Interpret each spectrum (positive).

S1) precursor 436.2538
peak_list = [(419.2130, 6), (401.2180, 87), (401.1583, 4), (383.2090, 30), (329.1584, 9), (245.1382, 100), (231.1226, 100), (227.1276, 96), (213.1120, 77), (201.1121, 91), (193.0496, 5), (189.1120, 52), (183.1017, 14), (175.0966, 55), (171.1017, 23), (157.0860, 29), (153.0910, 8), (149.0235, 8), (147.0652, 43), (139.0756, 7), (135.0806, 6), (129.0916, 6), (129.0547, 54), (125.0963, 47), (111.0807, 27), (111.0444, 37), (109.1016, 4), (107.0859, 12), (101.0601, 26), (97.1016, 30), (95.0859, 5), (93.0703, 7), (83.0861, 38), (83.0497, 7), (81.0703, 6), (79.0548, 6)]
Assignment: Tentative composition C20H38NO9+. RT = 437 s.
Annotated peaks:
  79.0548 C6H7+
  81.0703 C6H9+
  83.0497 C5H7O+
  83.0861 C6H11+
  93.0703 C7H9+
  95.0859 C7H11+
  97.1016 C7H13+
  101.0601 C5H9O2+
  107.0859 C8H11+
  109.1016 C8H13+
  111.0444 C6H7O2+
  111.0807 C7H11O+
  125.0963 C8H13O+
  129.0547 C6H9O3+
  129.0916 C7H13O2+
  135.0806 C9H11O+
  139.0756 C8H11O2+
  147.0652 C6H11O4+
  149.0235 C8H5O3+
  153.0910 C9H13O2+
  157.0860 C8H13O3+
  171.1017 C9H15O3+
  175.0966 C8H15O4+
  183.1017 C10H15O3+
  189.1120 C9H17O4+
  193.0496 C10H9O4+
  201.1121 C10H17O4+
  213.1120 C11H17O4+
  227.1276 C12H19O4+
  231.1226 C11H19O5+
  245.1382 C12H21O5+
  401.2180 C20H33O8+ (loss of H2O + NH3)

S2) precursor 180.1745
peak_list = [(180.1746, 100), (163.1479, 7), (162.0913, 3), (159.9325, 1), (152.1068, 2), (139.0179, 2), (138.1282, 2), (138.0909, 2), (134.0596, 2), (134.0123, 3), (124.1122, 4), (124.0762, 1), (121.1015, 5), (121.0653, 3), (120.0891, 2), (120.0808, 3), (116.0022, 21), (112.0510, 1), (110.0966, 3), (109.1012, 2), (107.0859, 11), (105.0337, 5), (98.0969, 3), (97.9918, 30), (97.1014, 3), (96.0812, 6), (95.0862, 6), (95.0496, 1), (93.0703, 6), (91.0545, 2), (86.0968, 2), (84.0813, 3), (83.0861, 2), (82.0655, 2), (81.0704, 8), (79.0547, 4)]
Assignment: Tentative composition C12H22N+. A better scan would help confirm this. Confidence 0.83. RT = 438 s.
Annotated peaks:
  79.0547 C6H7+
  81.0704 C6H9+ (loss of C6H13N)
  82.0655 C5H8N+ (loss of C7H14)
  83.0861 C6H11+ (loss of C6H11N)
  84.0813 C5H10N+ (loss of C7H12)
  86.0968 C5H12N+ (loss of C7H10)
  91.0545 C7H7+ (loss of C5H15N)
  93.0703 C7H9+ (loss of C5H13N)
  95.0862 C7H11+ (loss of C5H11N)
  96.0812 C6H10N+ (loss of C6H12)
  97.1014 C7H13+ (loss of C5H9N)
  98.0969 C6H12N+ (loss of C6H10)
  107.0859 C8H11+ (loss of C4H11N)
  109.1012 C8H13+ (loss of C4H9N)
  110.0966 C7H12N+ (loss of C5H10)
  121.1015 C9H13+ (loss of C3H9N)
  124.1122 C8H14N+ (loss of C4H8)
  138.1282 C9H16N+ (loss of C3H6)
  163.1479 C12H19+ (loss of NH3)
  180.1746 C12H22N+ (precursor)

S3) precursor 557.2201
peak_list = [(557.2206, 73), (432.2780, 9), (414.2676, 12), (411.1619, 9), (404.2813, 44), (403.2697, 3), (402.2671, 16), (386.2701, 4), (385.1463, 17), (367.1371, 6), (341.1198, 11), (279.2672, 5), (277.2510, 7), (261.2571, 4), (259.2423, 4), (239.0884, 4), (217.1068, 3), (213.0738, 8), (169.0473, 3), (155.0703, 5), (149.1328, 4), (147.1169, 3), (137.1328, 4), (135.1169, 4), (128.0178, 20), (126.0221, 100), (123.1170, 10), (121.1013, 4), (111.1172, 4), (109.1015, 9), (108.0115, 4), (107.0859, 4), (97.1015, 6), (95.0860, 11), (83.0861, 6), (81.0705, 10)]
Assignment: Ion formula C24H38NaO13+; adduct and structure open. A better scan would help confirm this. Much of the strong signal is not assigned to this ion. RT = 439 s

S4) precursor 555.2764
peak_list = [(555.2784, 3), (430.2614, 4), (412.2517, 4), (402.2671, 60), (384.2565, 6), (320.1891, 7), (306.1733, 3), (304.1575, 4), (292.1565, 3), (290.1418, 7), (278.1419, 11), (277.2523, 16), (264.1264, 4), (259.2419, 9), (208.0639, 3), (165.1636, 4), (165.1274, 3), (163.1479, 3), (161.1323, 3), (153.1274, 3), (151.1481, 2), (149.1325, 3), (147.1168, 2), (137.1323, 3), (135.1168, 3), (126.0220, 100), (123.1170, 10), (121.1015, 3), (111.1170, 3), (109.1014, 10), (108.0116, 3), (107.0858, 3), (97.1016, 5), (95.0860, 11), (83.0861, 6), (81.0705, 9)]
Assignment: Likely formula C24H46N2O8S2 ([M+H]+, ion C24H47N2O8S2+). Confidence 0.76. RT = 440 s.
Annotated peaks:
  81.0705 C6H9+
  83.0861 C6H11+
  95.0860 C7H11+
  97.1016 C7H13+
  109.1014 C8H13+
  123.1170 C9H15+
  126.0220 C2H8NO3S+
  259.2419 C19H31+
  277.2523 C19H33O+
  320.1891 C15H30NO4S+
  384.2565 C21H38NO3S+
  402.2671 C21H40NO4S+
  412.2517 C22H38NO4S+
  555.2784 C24H47N2O8S2+ (precursor)

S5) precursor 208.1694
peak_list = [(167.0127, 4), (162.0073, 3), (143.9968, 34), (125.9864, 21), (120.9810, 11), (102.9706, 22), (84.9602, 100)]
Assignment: Tentative composition C13H22NO+. This ion alone may not settle the call. Much of the strong signal is not assigned to this ion. RT = 440 s

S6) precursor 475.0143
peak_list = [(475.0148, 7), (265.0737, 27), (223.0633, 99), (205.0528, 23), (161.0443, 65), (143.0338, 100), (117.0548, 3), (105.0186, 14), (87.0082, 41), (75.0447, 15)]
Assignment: Reads as metal adduct ion. Confidence 0.73. RT = 441 s

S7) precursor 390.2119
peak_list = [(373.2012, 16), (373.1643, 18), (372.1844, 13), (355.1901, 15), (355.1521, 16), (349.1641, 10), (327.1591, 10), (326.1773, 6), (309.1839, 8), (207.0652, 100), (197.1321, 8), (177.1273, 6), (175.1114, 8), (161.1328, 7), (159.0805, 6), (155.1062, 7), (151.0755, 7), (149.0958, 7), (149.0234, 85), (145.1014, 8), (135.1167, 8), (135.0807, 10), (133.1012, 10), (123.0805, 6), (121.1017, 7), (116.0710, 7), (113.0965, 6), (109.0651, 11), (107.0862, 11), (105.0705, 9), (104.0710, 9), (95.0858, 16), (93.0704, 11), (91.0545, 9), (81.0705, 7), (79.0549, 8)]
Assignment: Tentative composition C18H32NO8+. This ion alone may not settle the call. Confidence 0.83. RT = 442 s.
Annotated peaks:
  79.0549 C6H7+
  81.0705 C6H9+
  91.0545 C7H7+
  93.0704 C7H9+
  95.0858 C7H11+
  104.0710 C4H10NO2+
  105.0705 C8H9+
  107.0862 C8H11+
  109.0651 C7H9O+
  113.0965 C7H13O+
  116.0710 C5H10NO2+
  121.1017 C9H13+
  123.0805 C8H11O+
  133.1012 C10H13+
  135.0807 C9H11O+
  135.1167 C10H15+
  145.1014 C11H13+
  149.0234 C8H5O3+
  149.0958 C10H13O+
  151.0755 C9H11O2+
  155.1062 C9H15O2+
  159.0805 C11H11O+
  161.1328 C12H17+
  175.1114 C12H15O+
  177.1273 C12H17O+
  197.1321 C15H17+
  207.0652 C11H11O4+

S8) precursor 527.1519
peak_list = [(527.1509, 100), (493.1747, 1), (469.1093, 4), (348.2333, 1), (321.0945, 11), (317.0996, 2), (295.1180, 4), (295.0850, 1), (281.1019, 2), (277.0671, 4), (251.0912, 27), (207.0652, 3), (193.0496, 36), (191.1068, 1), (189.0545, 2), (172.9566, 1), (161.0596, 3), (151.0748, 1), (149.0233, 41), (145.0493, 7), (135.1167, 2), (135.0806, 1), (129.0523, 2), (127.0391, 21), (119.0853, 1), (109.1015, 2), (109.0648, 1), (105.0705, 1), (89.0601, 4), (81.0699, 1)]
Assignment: Fragments with one fitting formula: 149.0233 C8H5O3+, 127.0391 C6H7O3+, 109.1015 C8H13+, 89.0601 C4H9O2+. RT = 445 s

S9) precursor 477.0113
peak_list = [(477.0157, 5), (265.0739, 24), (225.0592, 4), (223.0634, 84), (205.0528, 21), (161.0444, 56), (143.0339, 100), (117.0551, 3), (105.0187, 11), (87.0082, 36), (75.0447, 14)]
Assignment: Fragments with one fitting formula: 143.0339 C6H7O4+, 105.0187 C3H5O4+, 87.0082 C3H3O3+, 75.0447 C3H7O2+. Tentative formulas, best first: C12H17N2O14S2+ (score 0.09, explains 95%). RT = 448 s

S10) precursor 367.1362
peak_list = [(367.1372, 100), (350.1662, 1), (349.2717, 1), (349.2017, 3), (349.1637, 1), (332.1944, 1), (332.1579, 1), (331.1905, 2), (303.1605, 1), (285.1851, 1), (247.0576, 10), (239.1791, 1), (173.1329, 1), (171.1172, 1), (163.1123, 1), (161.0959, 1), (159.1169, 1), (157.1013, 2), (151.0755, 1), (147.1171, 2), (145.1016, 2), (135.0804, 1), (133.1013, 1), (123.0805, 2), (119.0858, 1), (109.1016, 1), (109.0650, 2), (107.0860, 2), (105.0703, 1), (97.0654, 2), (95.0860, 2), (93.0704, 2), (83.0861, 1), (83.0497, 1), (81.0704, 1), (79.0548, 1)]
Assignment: Tentative composition C16H24NaO8+. Confidence 0.84. RT = 456 s.
Annotated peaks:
  79.0548 C6H7+
  81.0704 C6H9+
  83.0497 C5H7O+
  83.0861 C6H11+
  93.0704 C7H9+
  95.0860 C7H11+
  97.0654 C6H9O+
  105.0703 C8H9+
  107.0860 C8H11+
  109.0650 C7H9O+
  109.1016 C8H13+
  119.0858 C9H11+
  123.0805 C8H11O+
  133.1013 C10H13+
  135.0804 C9H11O+
  145.1016 C11H13+
  147.1171 C11H15+
  151.0755 C9H11O2+
  157.1013 C12H13+
  159.1169 C12H15+
  161.0959 C11H13O+
  163.1123 C11H15O+
  171.1172 C13H15+
  173.1329 C13H17+
  247.0576 C11H12NaO5+
  367.1372 C16H24NaO8+ (precursor)

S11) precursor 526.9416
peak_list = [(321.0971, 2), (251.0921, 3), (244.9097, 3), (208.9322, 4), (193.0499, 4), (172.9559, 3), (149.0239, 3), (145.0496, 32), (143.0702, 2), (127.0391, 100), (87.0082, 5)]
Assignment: Fragments with one fitting formula: 145.0496 C6H9O4+, 127.0391 C6H7O3+, 87.0082 C3H3O3+. RT = 458 s

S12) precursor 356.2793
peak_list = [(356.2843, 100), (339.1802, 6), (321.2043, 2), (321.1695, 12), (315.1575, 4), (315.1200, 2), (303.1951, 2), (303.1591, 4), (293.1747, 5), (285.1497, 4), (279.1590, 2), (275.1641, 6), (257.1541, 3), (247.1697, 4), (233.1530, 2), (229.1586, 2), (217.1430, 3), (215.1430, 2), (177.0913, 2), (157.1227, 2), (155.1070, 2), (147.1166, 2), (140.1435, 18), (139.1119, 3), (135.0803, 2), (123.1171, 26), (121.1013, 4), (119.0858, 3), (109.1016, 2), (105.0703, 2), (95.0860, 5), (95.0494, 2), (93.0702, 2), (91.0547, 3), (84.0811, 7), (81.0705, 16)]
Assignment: Tentative formulas, best first: C20H38NO4+ (score 0.58, explains 54%). If C20H38NO4+: fragment formulas: 217.1430 C11H21O4+, 177.0913 C11H13O2+, 157.1227 C9H17O2+, 155.1070 C9H15O2+, 147.1166 C11H15+, 140.1435 C9H18N+, 139.1119 C9H15O+, 135.0803 C9H11O+, 123.1171 C9H15+, 121.1013 C9H13+, 119.0858 C9H11+, 109.1016 C8H13+, 105.0703 C8H9+, 95.0860 C7H11+, 95.0494 C6H7O+, 93.0702 C7H9+, 91.0547 C7H7+, 84.0811 C5H10N+, 81.0705 C6H9+. RT = 458 s

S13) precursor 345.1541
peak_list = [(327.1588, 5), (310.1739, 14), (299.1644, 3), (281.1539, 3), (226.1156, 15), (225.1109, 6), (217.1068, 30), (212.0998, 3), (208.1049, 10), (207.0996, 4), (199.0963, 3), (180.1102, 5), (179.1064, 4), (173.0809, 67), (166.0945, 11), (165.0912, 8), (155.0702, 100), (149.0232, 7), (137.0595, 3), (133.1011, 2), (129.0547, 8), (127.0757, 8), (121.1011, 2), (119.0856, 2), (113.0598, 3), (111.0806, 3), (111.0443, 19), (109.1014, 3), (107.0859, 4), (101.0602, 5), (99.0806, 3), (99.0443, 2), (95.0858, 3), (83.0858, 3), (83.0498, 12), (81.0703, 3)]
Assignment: Possibly a dimer of the ion at 173.0809. Fragments with one fitting formula: 155.0702 C8H11O3+, 129.0547 C6H9O3+, 127.0757 C7H11O2+, 111.0443 C6H7O2+, 101.0602 C5H9O2+, 83.0498 C5H7O+. RT = 459 s

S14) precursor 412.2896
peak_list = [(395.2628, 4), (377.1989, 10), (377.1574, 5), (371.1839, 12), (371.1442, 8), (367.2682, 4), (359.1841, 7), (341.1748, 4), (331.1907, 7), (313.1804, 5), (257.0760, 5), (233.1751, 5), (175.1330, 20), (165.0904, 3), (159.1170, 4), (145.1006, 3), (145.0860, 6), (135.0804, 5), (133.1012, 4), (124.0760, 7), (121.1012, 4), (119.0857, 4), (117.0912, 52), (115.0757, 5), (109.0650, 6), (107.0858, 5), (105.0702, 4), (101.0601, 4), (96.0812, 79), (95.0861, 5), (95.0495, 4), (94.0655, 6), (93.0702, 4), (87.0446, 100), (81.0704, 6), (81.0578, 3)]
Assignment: Tentative composition C19H42NO8+. A better scan would help confirm this. Confidence 0.77. RT = 460 s.
Annotated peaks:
  81.0704 C6H9+
  87.0446 C4H7O2+
  93.0702 C7H9+
  95.0861 C7H11+
  101.0601 C5H9O2+
  105.0702 C8H9+
  107.0858 C8H11+
  109.0650 C7H9O+
  115.0757 C6H11O2+
  117.0912 C6H13O2+
  121.1012 C9H13+
  135.0804 C9H11O+
  145.0860 C7H13O3+
  175.1330 C9H19O3+
  233.1751 C12H25O4+

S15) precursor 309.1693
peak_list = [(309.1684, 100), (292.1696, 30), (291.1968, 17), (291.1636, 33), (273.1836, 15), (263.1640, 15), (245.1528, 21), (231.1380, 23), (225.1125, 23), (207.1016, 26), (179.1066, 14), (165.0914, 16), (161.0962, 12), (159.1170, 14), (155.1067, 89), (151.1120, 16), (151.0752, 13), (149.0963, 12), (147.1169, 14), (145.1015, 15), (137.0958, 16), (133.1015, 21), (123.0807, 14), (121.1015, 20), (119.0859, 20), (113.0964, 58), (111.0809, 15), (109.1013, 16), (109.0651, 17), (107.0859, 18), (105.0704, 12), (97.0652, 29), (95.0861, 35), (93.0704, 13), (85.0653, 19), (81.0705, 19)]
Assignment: Mass differences fit CH2O2 to 263.1640, C6H10O5 to 147.1169. Tentative formulas, best first: C17H25O5+ (score 0.88, explains 76%). Top candidate: [M+H]+ of C17H24O5. If C17H25O5+: peaks explained: 263.1640 C16H23O3+, 231.1380 C15H19O2+, 225.1125 C12H17O4+, 207.1016 C12H15O3+, 179.1066 C11H15O2+, 165.0914 C10H13O2+, 161.0962 C11H13O+, 159.1170 C12H15+, 155.1067 C9H15O2+, 151.1120 C10H15O+, 151.0752 C9H11O2+, 149.0963 C10H13O+, 147.1169 C11H15+, 145.1015 C11H13+, 137.0958 C9H13O+, 133.1015 C10H13+, 123.0807 C8H11O+, 121.1015 C9H13+, 119.0859 C9H11+, 113.0964 C7H13O+, 111.0809 C7H11O+, 109.1013 C8H13+, 109.0651 C7H9O+, 107.0859 C8H11+, 105.0704 C8H9+, 97.0652 C6H9O+, 95.0861 C7H11+, 93.0704 C7H9+, 85.0653 C5H9O+, 81.0705 C6H9+. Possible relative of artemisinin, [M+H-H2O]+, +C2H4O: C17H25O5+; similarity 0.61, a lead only. RT = 461 s

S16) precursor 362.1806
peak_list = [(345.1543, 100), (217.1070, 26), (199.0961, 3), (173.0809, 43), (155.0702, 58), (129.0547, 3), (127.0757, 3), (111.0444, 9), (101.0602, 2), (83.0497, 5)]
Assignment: [M+NH4]+ of C16H24O8; best candidate, uncertain: 1,4,11,14-tetraoxacycloicosane-5,10,15,20-tetrone, O=C1CCCCC(=O)OCCOC(=O)CCCCC(=O)OCCO1. Class: Carboxylic acids and derivatives. Confidence 0.54. RT = 462 s.
Candidates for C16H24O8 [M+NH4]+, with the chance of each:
  1,4,11,14-tetraoxacycloicosane-5,10,15,20-tetrone, O=C1CCCCC(=O)OCCOC(=O)CCCCC(=O)OCCO1, p=0.54
  1,6,11,16-tetraoxacycloicosane-2,5,12,15-tetrone, O=C1CCC(=O)OCCCCOC(=O)CCC(=O)OCCCCO1, p=0.03
  not listed, p=0.43
Annotated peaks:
  83.0497 C5H7O+
  111.0444 C6H7O2+
  155.0702 C8H11O3+
  173.0809 C8H13O4+
  217.1070 C10H17O5+
  345.1543 C16H25O8+ (loss of NH3)

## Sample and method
Source given for the study: environmental samples
Acquired on: Q Exactive
Preparation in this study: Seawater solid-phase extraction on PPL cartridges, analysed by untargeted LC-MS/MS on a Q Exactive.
Extract: PPL solid-phase extraction
Material: coastal sea water DOM
Project: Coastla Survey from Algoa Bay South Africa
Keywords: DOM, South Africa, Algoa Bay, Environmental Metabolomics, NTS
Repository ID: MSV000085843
